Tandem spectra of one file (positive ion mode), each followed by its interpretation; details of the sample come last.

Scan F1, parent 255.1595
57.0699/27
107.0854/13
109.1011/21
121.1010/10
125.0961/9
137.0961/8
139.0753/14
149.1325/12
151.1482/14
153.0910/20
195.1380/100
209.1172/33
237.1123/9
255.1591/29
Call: C14H23O4+; most likely C14H22O4 as [M+H]+. No structure assigned. (p = 0.86). RT 13.9 min.
Peak assignments: 57.0699 C4H9+; 107.0854 C8H11+; 109.1011 C8H13+; 121.1010 C9H13+; 125.0961 C8H13O+; 137.0961 C9H13O+; 139.0753 C8H11O2+; 149.1325 C11H17+; 151.1482 C11H19+; 153.0910 C9H13O2+; 195.1380 C12H19O2+ (C2H4O2 lost); 209.1172 C12H17O3+ (C2H6O lost); 255.1591 C14H23O4+ precursor

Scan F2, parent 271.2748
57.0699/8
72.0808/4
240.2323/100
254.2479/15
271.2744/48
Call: [M+H]+ of C16H34N2O; a weak lead is N-[3-(methylamino)propyl]dodecanamide, CCCCCCCCCCCC(=O)NCCCNC or something close to it. (p = 0.66). RT 11.4 min.
Peak assignments: 57.0699 C4H9+; 72.0808 C4H10N+; 240.2323 C15H30NO+ (CH5N lost); 254.2479 C16H32NO+ (NH3 lost); 271.2744 C16H35N2O+ precursor
Chance of each structure for C16H34N2O [M+H]+: 66% N-[3-(methylamino)propyl]dodecanamide, CCCCCCCCCCCC(=O)NCCCNC; 34% not listed

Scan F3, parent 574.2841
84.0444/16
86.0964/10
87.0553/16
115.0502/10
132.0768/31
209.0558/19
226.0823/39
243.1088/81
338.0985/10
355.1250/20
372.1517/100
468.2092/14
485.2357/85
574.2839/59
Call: C23H40N7O10+; most likely C23H39N7O10 as [M+H]+. No structure assigned. This scan alone may not settle the call. (p = 0.92). RT 2.6 min.
Peak assignments: 84.0444 C4H6NO+; 86.0964 C5H12N+; 87.0553 C3H7N2O+; 115.0502 C4H7N2O2+; 132.0768 C4H10N3O2+; 209.0558 C9H9N2O4+; 226.0823 C9H12N3O4+; 243.1088 C9H15N4O4+; 338.0985 C14H16N3O7+; 355.1250 C14H19N4O7+; 372.1517 C14H22N5O7+; 468.2092 C20H30N5O8+; 485.2357 C20H33N6O8+ (C3H7NO2 lost); 574.2839 C23H40N7O10+ precursor

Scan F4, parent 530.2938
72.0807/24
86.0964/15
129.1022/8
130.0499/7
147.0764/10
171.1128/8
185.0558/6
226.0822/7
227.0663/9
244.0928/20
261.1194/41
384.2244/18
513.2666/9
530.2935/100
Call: [M+H]+ of C22H39N7O8; a weak lead is CCC(C)C(N)C(=O)NCC(=O)NC(C(=O)NC(CC(N)=O)C(=O)NC(CCC(N)=O)C(=O)O)C(C)C or something close to it. Likely class: Polypeptides. (p = 0.51). RT 3.0 min.
Peak assignments: 72.0807 C4H10N+; 86.0964 C5H12N+; 129.1022 C6H13N2O+; 130.0499 C5H8NO3+; 147.0764 C5H11N2O3+; 171.1128 C8H15N2O2+; 185.0558 C7H9N2O4+; 226.0822 C9H12N3O4+; 227.0663 C9H11N2O5+; 244.0928 C9H14N3O5+; 261.1194 C9H17N4O5+; 384.2244 C17H30N5O5+; 513.2666 C22H37N6O8+ (NH3 lost); 530.2935 C22H40N7O8+ precursor
Chance of each structure for C22H39N7O8 [M+H]+: 11% CCC(C)C(N)C(=O)NCC(=O)NC(C(=O)NC(CC(N)=O)C(=O)NC(CCC(N)=O)C(=O)O)C(C)C; 3% CC(C)CC(N)C(=O)NCC(=O)NC(C(=O)NC(CC(N)=O)C(=O)NC(CCC(N)=O)C(=O)O)C(C)C (in silico); 86% not listed

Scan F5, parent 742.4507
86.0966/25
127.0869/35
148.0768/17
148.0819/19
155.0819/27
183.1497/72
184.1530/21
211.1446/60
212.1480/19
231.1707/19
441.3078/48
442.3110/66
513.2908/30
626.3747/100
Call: Tentative composition C38H60N7O8+. Likely class: Polypeptides. (p = 0.84). RT 9.1 min.
Peak assignments: 86.0966 C5H12N+; 127.0869 C6H11N2O+; 155.0819 C7H11N2O2+; 183.1497 C10H19N2O+; 211.1446 C11H19N2O2+; 231.1707 C11H23N2O3+; 441.3078 C22H41N4O5+; 513.2908 C24H41N4O8+

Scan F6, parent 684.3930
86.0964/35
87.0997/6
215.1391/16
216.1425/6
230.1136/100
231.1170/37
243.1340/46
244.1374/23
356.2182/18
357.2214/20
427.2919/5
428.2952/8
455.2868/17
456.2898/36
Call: C31H54N7O10+; most likely C31H53N7O10 as [M+H]+. No structure assigned. Likely class: Carboxylic acids and derivatives. (p = 0.90). RT 6.1 min.
Peak assignments: 86.0964 C5H12N+; 215.1391 C10H19N2O3+; 230.1136 C9H16N3O4+; 243.1340 C11H19N2O4+; 357.2214 C26H29O+; 427.2919 C21H39N4O5+; 455.2868 C22H39N4O6+

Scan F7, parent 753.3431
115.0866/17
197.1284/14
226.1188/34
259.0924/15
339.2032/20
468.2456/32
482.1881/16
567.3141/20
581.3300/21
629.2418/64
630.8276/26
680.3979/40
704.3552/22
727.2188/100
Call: By mass alone: 115.0866 C5H11N2O+. RT 8.1 min.

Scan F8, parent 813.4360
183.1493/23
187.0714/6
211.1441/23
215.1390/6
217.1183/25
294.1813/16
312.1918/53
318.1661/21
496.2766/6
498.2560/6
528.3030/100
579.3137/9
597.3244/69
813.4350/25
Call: C36H61N8O13+; most likely C36H60N8O13 as [M+H]+. No structure assigned. Likely class: Polypeptides. (p = 0.84). RT 5.7 min.
Peak assignments: 183.1493 C10H19N2O+; 187.0714 C7H11N2O4+; 211.1441 C11H19N2O2+; 215.1390 C10H19N2O3+; 217.1183 C9H17N2O4+; 294.1813 C15H24N3O3+; 312.1918 C15H26N3O4+; 318.1661 C13H24N3O6+; 496.2766 C23H38N5O7+; 498.2560 C22H36N5O8+; 528.3030 C24H42N5O8+; 813.4350 C36H61N8O13+ precursor

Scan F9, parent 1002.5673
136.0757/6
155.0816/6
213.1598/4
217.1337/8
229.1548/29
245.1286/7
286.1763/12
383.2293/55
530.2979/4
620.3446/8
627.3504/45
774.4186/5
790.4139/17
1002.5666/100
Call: C52H76N9O11+; most likely C52H75N9O11 as [M+H]+. No structure assigned. (p = 0.85). RT 9.0 min.
Peak assignments: 136.0757 C8H10NO+; 155.0816 C7H11N2O2+; 213.1598 C11H21N2O2+; 217.1337 C13H17N2O+; 229.1548 C11H21N2O3+; 245.1286 C14H17N2O2+; 286.1763 C13H24N3O4+; 1002.5666 C52H76N9O11+ precursor

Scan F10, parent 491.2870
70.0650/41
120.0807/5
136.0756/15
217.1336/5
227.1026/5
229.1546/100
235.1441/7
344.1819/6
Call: C25H39N4O6+; most likely C25H38N4O6 as [M+H]+. No structure assigned. (p = 0.89). RT 5.8 min.
Peak assignments: 70.0650 C4H8N+; 120.0807 C8H10N+; 136.0756 C8H10NO+; 217.1336 C13H17N2O+; 227.1026 C10H15N2O4+; 229.1546 C11H21N2O3+; 235.1441 C13H19N2O2+; 344.1819 C15H26N3O6+
Chance of each structure for C25H38N4O6 [M+H]+: 18% tyrosyl-l-valyl-l-prolyl-l-leucine, CC(C)CC(NC(=O)C1CCCN1C(=O)C(NC(=O)C(N)Cc1ccc(O)cc1)C(C)C)C(=O)O; 3% CCC(C)C(NC(=O)C1CCCN1C(=O)C(NC(=O)C(N)Cc1ccc(O)cc1)C(C)C)C(=O)O (in silico); 79% not listed

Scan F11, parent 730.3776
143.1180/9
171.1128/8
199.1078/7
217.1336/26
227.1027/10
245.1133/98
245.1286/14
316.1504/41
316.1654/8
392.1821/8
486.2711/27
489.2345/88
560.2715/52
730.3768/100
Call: C35H52N7O10+; most likely C35H51N7O10 as [M+H]+. No structure assigned. (p = 0.75). RT 6.1 min.
Peak assignments: 143.1180 C7H15N2O+; 171.1128 C8H15N2O2+; 199.1078 C9H15N2O3+; 217.1336 C13H17N2O+; 227.1027 C10H15N2O4+; 245.1133 C10H17N2O5+; 245.1286 C14H17N2O2+; 316.1504 C13H22N3O6+; 316.1654 C17H22N3O3+; 486.2711 C25H36N5O5+; 489.2345 C24H33N4O7+; 560.2715 C27H38N5O8+; 730.3768 C35H52N7O10+ precursor

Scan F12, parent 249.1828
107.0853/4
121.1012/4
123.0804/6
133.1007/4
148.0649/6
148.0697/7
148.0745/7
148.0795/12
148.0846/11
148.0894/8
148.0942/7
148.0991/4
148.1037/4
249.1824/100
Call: Ion formula C14H26NaO2+; adduct and structure open. This ion alone may not settle the call. RT 14.1 min.

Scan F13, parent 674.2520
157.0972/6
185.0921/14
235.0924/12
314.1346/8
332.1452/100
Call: By mass alone: 157.0972 C7H13N2O2+. Ranked ion formulas (unconfirmed): C27H40N5O15+ 0.17. RT 5.9 min.

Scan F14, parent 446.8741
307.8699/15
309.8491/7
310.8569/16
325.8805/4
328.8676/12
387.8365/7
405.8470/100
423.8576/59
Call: Reads as inorganic or metal-containing ion. (p = 0.80). RT 10.1 min.

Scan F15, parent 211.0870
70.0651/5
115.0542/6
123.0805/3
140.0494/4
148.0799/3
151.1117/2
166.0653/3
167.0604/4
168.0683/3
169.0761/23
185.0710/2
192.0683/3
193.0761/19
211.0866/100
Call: [M+H]+ of C13H10N2O, probably 1-acetyl beta carboline, CC(=O)c1nccc2c1[nH]c1ccccc12. Likely class: Harmala alkaloids. (p = 0.89). RT 12.1 min.
Peak assignments: 115.0542 C9H7+ (C4H4N2O lost); 140.0494 C10H6N+ (C3H5NO lost); 166.0653 C12H8N+ (CH3NO lost); 167.0604 C11H7N2+ (C2H4O lost); 168.0683 C11H8N2+•; 169.0761 C11H9N2+ (C2H2O lost); 185.0710 C11H9N2O+ (C2H2 lost); 192.0683 C13H8N2+•; 193.0761 C13H9N2+ (H2O lost); 211.0866 C13H11N2O+ precursor
Chance of each structure for C13H10N2O [M+H]+: 89% 1-acetyl beta carboline, CC(=O)c1nccc2c1[nH]c1ccccc12; 11% not listed

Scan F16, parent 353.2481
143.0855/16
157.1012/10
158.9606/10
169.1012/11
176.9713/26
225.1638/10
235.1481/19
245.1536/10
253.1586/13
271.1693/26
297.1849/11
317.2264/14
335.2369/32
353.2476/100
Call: Ion formula C24H33O2+; adduct and structure open. This scan alone may not settle the call. (p = 0.97). RT 12.5 min.
Peak assignments: 143.0855 C11H11+; 157.1012 C12H13+; 169.1012 C13H13+; 225.1638 C17H21+; 235.1481 C18H19+; 245.1536 C16H21O2+; 253.1586 C18H21O+; 271.1693 C18H23O2+ (C6H10 lost); 297.1849 C20H25O2+ (C4H8 lost); 317.2264 C24H29+ (2 H2O lost); 335.2369 C24H31O+ (H2O lost); 353.2476 C24H33O2+ precursor

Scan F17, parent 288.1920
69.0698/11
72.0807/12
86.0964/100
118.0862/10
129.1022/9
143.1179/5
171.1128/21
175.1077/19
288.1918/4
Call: [M+H]+ of C13H25N3O4; a weak lead is Ile-Gly-Val, CCC(C)C(N)C(=O)NCC(=O)NC(C(=O)O)C(C)C or something close to it. Likely class: Polypeptides. (p = 0.57). RT 3.7 min.
Peak assignments: 69.0698 C5H9+; 72.0807 C4H10N+; 86.0964 C5H12N+; 118.0862 C5H12NO2+; 129.1022 C6H13N2O+; 143.1179 C7H15N2O+; 171.1128 C8H15N2O2+; 175.1077 C7H15N2O3+; 288.1918 C13H26N3O4+ precursor
Chance of each structure for C13H25N3O4 [M+H]+: 57% Ile-Gly-Val, CCC(C)C(N)C(=O)NCC(=O)NC(C(=O)O)C(C)C; 6% Leu-Gly-Val, CC(C)CC(N)C(=O)NCC(=O)NC(C(=O)O)C(C)C; 37% not listed

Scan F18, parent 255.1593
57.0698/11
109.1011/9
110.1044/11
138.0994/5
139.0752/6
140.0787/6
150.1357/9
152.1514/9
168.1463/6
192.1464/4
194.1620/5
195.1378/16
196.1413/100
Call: Tentative composition C14H23O4+. Some main peaks are unassigned, so the spectrum may be mixed. RT 12.9 min.

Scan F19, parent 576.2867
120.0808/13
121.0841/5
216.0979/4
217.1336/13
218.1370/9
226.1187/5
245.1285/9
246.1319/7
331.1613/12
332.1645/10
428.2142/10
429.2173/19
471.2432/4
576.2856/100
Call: Ion formula C27H39N6O8+; adduct and structure open. Likely class: Polypeptides. What was isolated is the M+1 isotope of that ion. (p = 0.98). RT 4.0 min.

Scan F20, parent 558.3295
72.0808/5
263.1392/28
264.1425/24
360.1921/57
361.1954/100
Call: [M+H]+ of C29H43N5O6; probably CC(C)C(N)C(=O)NC(C(=O)N1CCCC1C(=O)N1CCCC1C(=O)NC(Cc1ccccc1)C(=O)O)C(C)C or a near isomer. Likely class: Polypeptides. (p = 0.77). RT 6.8 min.
Peak assignments: 72.0808 C4H10N+; 263.1392 C14H19N2O3+; 360.1921 C19H26N3O4+; 361.1954 C14H27N5O6+•
Chance of each structure for C29H43N5O6 [M+H]+: 77% CC(C)C(N)C(=O)NC(C(=O)N1CCCC1C(=O)N1CCCC1C(=O)NC(Cc1ccccc1)C(=O)O)C(C)C; 23% not listed

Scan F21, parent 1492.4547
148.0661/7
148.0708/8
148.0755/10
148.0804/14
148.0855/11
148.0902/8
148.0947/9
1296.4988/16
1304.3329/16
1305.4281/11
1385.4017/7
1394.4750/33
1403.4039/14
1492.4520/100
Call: Losses from the precursor: H3PO4 to 1394.4750. RT 8.7 min.

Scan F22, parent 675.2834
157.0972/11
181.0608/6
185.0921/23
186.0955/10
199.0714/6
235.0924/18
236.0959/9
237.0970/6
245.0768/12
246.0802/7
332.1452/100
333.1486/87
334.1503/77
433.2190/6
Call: C27H43N6O14+; most likely C27H42N6O14 as [M+H]+. No structure assigned. (p = 0.71). RT 3.3 min.
Peak assignments: 157.0972 C7H13N2O2+; 181.0608 C8H9N2O3+; 185.0921 C8H13N2O3+; 199.0714 C8H11N2O4+; 235.0924 C8H15N2O6+; 245.0768 C9H13N2O6+; 332.1452 C13H22N3O7+; 333.1486 C22H21O3+

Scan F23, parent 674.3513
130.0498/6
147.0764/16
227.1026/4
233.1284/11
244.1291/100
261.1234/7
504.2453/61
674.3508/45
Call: [M+H]+ of C32H47N7O9; a weak lead is CC(N)C(=O)NC(C(=O)N1CCCC1C(=O)NC(Cc1ccc(O)cc1)C(=O)N1CCCC1C(=O)NC(CCC(N)=O)C(=O)O)C(C)C or something close to it. (p = 0.52). RT 5.0 min.
Peak assignments: 130.0498 C5H8NO3+; 147.0764 C5H11N2O3+; 227.1026 C10H15N2O4+; 233.1284 C13H17N2O2+; 244.1291 C10H18N3O4+; 261.1234 C14H17N2O3+; 504.2453 C24H34N5O7+; 674.3508 C32H48N7O9+ precursor
Chance of each structure for C32H47N7O9 [M+H]+: 52% CC(N)C(=O)NC(C(=O)N1CCCC1C(=O)NC(Cc1ccc(O)cc1)C(=O)N1CCCC1C(=O)NC(CCC(N)=O)C(=O)O)C(C)C; 48% not listed

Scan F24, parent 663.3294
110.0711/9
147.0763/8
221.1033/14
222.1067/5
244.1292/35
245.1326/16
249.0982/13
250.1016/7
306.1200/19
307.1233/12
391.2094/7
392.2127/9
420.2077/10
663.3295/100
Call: C29H44N9O9+; most likely C29H43N9O9 as [M+H]+. No structure assigned. Likely class: Polypeptides. What was isolated is the M+1 isotope of that ion. (p = 0.85). RT 4.0 min.

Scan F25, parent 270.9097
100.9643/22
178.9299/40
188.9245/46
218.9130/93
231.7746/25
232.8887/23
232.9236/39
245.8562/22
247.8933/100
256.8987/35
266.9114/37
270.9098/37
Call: Reads as inorganic or metal-containing ion. (p = 0.80). RT 10.5 min.

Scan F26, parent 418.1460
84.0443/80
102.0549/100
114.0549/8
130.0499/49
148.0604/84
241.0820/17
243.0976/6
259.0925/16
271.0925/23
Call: C16H24N3O10+; most likely C16H23N3O10 as [M+H]+. No structure assigned. (p = 0.80). RT 3.8 min.
Peak assignments: 84.0443 C4H6NO+; 102.0549 C4H8NO2+; 114.0549 C5H8NO2+; 130.0499 C5H8NO3+; 241.0820 C10H13N2O5+; 243.0976 C10H15N2O5+; 259.0925 C10H15N2O6+; 271.0925 C11H15N2O6+

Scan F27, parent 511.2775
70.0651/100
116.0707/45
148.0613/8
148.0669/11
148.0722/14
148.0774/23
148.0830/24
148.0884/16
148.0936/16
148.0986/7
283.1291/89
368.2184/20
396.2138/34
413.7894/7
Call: By mass alone: 116.0707 C5H10NO2+, 70.0651 C4H8N+. RT 11.3 min.

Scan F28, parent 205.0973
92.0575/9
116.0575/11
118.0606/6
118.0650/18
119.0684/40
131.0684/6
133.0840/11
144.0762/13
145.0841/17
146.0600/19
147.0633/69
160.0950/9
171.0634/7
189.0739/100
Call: Ion formula C11H13N2O2+; adduct and structure open. Some main peaks are unassigned, so the spectrum may be mixed. RT 3.1 min.

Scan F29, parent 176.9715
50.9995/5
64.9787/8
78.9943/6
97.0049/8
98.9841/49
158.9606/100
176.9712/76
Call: [M+H]+ of CH6O6P2; a weak lead is Medronic acid, O=P(O)(O)CP(=O)(O)O or something close to it. Likely class: Organic phosphonic acids and derivatives. (p = 0.53). RT 4.0 min.
Peak assignments: 97.0049 CH6O3P+ (HPO3 lost); 158.9606 CH5O5P2+ (H2O lost); 176.9712 CH7O6P2+ precursor
Chance of each structure for CH6O6P2 [M+H]+: 48% Medronic acid, O=P(O)(O)CP(=O)(O)O; 52% not listed

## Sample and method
Organism or sample type: Escherichia coli
Mass spectrometer: Orbitrap Fusion Lumos
Preparation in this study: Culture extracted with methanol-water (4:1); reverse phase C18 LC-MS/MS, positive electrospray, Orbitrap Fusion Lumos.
Strain: BL21(DE3)
Bile acid set: conjugated (TG)
Extract: methanol-water (4:1)
Material: bacterial culture
Method: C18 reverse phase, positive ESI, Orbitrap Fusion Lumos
Treatment: taurocholic acid and glycocholic acid
Genotype: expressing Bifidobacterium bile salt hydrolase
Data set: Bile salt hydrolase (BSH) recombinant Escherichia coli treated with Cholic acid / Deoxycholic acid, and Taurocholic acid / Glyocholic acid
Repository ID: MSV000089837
